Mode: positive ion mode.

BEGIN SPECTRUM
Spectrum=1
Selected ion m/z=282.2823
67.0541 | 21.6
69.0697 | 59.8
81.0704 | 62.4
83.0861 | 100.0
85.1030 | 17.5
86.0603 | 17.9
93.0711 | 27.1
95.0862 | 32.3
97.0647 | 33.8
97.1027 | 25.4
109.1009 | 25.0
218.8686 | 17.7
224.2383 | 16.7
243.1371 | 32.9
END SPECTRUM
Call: By mass alone: 81.0704 C6H9+, 69.0697 C5H9+, 67.0541 C5H7+. It comes off at 49.9 min.

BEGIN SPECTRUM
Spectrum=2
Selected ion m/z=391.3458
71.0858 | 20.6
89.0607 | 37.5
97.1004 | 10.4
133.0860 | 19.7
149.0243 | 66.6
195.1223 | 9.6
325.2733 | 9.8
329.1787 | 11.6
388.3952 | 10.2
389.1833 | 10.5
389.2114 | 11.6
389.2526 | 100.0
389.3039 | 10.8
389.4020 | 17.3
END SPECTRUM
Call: By mass alone: 97.1004 C7H13+, 89.0607 C4H9O2+, 71.0858 C5H11+. Possible markers: 89.0607 (polyethylene glycol unit). It comes off at 49.6 min.

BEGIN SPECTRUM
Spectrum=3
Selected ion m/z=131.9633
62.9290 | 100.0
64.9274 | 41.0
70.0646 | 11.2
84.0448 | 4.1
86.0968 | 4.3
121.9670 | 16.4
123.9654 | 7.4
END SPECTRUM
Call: Reads as inorganic or metal-containing ion. It comes off at 49.6 min.

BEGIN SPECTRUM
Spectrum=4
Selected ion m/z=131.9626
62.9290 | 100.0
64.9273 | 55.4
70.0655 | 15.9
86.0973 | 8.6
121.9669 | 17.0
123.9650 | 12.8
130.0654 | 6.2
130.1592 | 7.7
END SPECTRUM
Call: Reads as inorganic or metal-containing ion. It comes off at 49.4 min.

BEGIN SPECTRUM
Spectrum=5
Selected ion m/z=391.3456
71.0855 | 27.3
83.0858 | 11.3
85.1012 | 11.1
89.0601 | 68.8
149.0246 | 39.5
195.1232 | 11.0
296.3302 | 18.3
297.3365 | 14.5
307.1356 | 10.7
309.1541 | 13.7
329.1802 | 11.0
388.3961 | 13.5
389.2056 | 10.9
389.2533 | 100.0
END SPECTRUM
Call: By mass alone: 89.0601 C4H9O2+, 83.0858 C6H11+, 71.0855 C5H11+. Possible markers: 89.0601 (polyethylene glycol unit). It comes off at 49.6 min.

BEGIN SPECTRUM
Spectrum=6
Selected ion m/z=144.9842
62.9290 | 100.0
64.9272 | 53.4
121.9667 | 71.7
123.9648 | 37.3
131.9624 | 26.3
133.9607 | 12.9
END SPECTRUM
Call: Reads as inorganic or metal-containing ion. It comes off at 49.9 min.

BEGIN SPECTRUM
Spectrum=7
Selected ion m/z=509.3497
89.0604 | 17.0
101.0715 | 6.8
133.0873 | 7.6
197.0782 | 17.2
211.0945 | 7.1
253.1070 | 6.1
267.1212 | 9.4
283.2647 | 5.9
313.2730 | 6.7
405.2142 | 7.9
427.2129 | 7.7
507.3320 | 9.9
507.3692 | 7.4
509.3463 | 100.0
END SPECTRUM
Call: By mass alone: 101.0715 C4H9N2O+, 89.0604 C4H9O2+. Possible markers: 89.0604 (polyethylene glycol unit). It comes off at 49.4 min.

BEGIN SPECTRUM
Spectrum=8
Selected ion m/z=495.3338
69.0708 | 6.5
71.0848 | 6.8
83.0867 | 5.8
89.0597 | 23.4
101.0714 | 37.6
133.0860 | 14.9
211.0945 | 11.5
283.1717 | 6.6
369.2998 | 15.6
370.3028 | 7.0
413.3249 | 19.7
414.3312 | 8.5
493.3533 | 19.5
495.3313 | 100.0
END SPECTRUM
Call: By mass alone: 101.0714 C4H9N2O+, 89.0597 C4H9O2+, 71.0848 C5H11+. Possible markers: 89.0597 (polyethylene glycol unit). It comes off at 49.8 min.

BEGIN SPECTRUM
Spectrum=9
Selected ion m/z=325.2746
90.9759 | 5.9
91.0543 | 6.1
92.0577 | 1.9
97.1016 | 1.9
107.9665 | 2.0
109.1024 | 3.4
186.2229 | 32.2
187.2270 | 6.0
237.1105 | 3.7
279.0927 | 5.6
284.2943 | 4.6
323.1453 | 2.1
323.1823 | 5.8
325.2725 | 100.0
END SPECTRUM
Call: By mass alone: 109.1024 C8H13+, 97.1016 C7H13+, 91.0543 C7H7+. Possible markers: 91.0543 (benzyl or tropylium). It comes off at 49.5 min.

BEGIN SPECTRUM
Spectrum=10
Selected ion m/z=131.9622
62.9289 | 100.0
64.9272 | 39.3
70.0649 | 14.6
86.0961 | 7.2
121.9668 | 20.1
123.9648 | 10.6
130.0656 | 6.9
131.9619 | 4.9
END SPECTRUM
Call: Reads as inorganic or metal-containing ion. It comes off at 49.7 min.

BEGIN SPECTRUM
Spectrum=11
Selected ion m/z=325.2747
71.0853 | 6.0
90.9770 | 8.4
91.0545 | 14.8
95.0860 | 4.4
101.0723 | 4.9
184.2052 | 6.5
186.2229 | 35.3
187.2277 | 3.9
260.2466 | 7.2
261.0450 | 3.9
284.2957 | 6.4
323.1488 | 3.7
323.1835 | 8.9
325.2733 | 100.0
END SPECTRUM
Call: By mass alone: 95.0860 C7H11+, 91.0545 C7H7+, 71.0853 C5H11+. Possible markers: 91.0545 (benzyl or tropylium). It comes off at 49.5 min.

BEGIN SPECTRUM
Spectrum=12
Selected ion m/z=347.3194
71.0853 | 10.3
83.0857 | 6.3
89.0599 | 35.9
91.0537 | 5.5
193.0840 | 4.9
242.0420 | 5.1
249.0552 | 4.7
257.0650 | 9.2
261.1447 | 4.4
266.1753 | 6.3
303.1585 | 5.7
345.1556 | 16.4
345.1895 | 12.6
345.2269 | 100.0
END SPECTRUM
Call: By mass alone: 89.0599 C4H9O2+, 83.0857 C6H11+, 71.0853 C5H11+. Possible markers: 89.0599 (polyethylene glycol unit). It comes off at 49.6 min.

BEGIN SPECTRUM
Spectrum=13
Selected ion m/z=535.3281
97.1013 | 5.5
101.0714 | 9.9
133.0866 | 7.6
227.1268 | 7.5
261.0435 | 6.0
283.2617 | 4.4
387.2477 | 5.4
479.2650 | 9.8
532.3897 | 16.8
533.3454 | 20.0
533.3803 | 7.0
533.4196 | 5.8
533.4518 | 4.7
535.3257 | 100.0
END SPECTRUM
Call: Losses from the precursor: C4H8 to 479.2650. By mass alone: 133.0866 C6H13O3+, 101.0714 C4H9N2O+, 97.1013 C7H13+. Possible markers: 133.0866 (polyethylene glycol unit). It comes off at 49.9 min.

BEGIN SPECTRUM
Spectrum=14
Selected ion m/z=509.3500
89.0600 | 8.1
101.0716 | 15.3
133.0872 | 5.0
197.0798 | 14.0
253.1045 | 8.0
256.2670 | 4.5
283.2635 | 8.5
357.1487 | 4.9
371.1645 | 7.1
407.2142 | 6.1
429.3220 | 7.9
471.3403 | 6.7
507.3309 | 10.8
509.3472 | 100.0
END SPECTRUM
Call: By mass alone: 133.0872 C6H13O3+, 101.0716 C4H9N2O+, 89.0600 C4H9O2+. Possible markers: 133.0872 (polyethylene glycol unit), 89.0600 (polyethylene glycol unit). It comes off at 49.3 min.

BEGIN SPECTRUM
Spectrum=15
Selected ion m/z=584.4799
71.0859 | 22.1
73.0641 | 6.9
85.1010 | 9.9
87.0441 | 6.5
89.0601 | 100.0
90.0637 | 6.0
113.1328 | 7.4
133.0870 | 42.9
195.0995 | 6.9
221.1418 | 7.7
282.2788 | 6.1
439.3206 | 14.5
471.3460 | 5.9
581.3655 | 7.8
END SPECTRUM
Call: By mass alone: 133.0870 C6H13O3+, 89.0601 C4H9O2+, 71.0859 C5H11+. Possible markers: 133.0870 (polyethylene glycol unit), 89.0601 (polyethylene glycol unit). It comes off at 49.2 min.

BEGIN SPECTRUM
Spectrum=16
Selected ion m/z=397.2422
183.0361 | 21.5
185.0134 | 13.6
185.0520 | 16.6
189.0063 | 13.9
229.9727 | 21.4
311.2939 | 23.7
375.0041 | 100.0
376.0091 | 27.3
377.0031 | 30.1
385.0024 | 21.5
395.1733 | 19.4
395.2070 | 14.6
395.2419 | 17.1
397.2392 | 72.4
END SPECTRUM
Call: Unassigned. It comes off at 49.8 min.

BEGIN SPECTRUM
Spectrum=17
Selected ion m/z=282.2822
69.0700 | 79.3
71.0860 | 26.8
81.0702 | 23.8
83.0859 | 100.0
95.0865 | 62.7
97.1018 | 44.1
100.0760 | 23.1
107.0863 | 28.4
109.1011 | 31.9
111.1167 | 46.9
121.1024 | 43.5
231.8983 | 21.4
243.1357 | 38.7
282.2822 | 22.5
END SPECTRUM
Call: By mass alone: 81.0702 C6H9+, 71.0860 C5H11+, 69.0700 C5H9+. It comes off at 49.9 min.

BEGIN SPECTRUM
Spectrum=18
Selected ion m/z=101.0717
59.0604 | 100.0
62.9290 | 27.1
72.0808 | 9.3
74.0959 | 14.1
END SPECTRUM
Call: Losses from the precursor: C2H2O to 59.0604. By mass alone: 59.0604 C2H7N2+. It comes off at 49.8 min.

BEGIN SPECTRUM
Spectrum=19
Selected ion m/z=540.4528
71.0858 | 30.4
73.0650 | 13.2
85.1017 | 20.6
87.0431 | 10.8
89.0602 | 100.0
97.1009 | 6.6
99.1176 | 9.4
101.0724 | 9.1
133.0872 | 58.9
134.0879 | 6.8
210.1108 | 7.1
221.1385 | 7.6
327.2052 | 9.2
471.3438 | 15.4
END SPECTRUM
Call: By mass alone: 133.0872 C6H13O3+, 89.0602 C4H9O2+, 71.0858 C5H11+. Possible markers: 133.0872 (polyethylene glycol unit), 89.0602 (polyethylene glycol unit). It comes off at 49.3 min.

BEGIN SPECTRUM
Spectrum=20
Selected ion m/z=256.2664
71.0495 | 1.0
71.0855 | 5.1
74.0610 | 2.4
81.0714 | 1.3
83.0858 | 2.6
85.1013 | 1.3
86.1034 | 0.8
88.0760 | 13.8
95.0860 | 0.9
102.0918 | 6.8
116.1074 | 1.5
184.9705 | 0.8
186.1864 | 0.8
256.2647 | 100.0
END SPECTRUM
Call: By mass alone: 74.0610 C3H8NO+. It comes off at 49.3 min.

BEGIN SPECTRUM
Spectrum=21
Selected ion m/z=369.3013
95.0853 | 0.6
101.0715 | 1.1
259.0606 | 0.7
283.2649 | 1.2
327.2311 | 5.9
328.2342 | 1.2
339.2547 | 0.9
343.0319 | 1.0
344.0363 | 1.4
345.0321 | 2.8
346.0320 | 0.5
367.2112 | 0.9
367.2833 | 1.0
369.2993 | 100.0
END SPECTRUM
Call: By mass alone: 101.0715 C4H9N2O+, 95.0853 C7H11+. It comes off at 49.6 min.

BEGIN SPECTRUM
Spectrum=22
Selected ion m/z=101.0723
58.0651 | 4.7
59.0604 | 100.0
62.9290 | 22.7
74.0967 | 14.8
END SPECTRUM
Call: Fragments: 59.0604 C2H7N2+, 58.0651 C3H8N+. Likely formula C4H8N2O ([M+H]+, ion C4H9N2O+). It comes off at 49.9 min.

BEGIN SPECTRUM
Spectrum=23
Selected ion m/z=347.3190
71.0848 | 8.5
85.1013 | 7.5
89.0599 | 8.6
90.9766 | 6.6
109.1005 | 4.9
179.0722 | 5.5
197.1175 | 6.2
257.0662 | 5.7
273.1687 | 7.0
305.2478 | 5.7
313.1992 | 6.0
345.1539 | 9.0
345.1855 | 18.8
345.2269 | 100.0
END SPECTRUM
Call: By mass alone: 89.0599 C4H9O2+, 85.1013 C6H13+, 71.0848 C5H11+. It comes off at 49.6 min.

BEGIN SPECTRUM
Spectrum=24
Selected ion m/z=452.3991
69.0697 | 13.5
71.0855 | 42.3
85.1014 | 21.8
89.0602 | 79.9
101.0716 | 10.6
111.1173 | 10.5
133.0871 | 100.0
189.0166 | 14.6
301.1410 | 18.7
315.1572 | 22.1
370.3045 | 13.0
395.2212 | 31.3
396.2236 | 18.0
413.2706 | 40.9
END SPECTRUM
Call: By mass alone: 133.0871 C6H13O3+, 89.0602 C4H9O2+, 71.0855 C5H11+. Possible markers: 133.0871 (polyethylene glycol unit), 89.0602 (polyethylene glycol unit). It comes off at 49.5 min.

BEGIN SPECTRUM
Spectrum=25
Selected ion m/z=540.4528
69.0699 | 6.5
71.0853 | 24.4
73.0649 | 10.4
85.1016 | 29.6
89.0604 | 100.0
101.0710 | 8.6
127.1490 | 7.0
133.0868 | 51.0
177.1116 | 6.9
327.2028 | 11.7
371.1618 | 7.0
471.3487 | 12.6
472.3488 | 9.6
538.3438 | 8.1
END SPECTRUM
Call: By mass alone: 133.0868 C6H13O3+, 89.0604 C4H9O2+, 85.1016 C6H13+. Possible markers: 133.0868 (polyethylene glycol unit), 89.0604 (polyethylene glycol unit). It comes off at 49.3 min.

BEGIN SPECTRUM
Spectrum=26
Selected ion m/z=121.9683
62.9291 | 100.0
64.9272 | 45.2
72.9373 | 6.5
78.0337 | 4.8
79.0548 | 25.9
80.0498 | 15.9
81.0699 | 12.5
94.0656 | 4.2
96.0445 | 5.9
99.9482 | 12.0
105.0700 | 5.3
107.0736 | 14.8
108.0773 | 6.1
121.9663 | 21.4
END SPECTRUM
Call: Unknown. It comes off at 49.7 min.

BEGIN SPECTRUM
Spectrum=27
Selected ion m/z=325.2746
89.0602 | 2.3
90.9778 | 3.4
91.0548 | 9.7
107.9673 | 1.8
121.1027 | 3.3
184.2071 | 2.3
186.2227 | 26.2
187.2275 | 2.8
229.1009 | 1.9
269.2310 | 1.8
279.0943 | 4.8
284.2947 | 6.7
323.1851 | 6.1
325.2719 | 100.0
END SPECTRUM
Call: By mass alone: 91.0548 C7H7+, 89.0602 C4H9O2+. Possible markers: 91.0548 (benzyl or tropylium). It comes off at 49.6 min.

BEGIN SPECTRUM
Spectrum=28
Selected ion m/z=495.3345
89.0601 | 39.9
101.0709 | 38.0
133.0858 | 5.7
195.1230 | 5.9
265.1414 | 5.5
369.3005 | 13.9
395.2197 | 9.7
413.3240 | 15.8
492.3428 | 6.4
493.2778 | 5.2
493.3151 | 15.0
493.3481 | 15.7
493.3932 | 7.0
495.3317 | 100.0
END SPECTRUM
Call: By mass alone: 101.0709 C4H9N2O+, 89.0601 C4H9O2+. Possible markers: 89.0601 (polyethylene glycol unit). It comes off at 49.8 min.

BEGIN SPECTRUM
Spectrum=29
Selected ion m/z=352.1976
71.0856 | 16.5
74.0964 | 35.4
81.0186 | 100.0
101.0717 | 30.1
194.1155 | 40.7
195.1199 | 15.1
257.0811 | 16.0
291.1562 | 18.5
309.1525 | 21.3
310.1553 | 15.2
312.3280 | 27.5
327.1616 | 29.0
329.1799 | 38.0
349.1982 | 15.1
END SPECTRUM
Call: By mass alone: 101.0717 C4H9N2O+, 74.0964 C4H12N+, 71.0856 C5H11+. It comes off at 49.7 min.

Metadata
Acquired on: maXis
Sample: run type: blank
Title: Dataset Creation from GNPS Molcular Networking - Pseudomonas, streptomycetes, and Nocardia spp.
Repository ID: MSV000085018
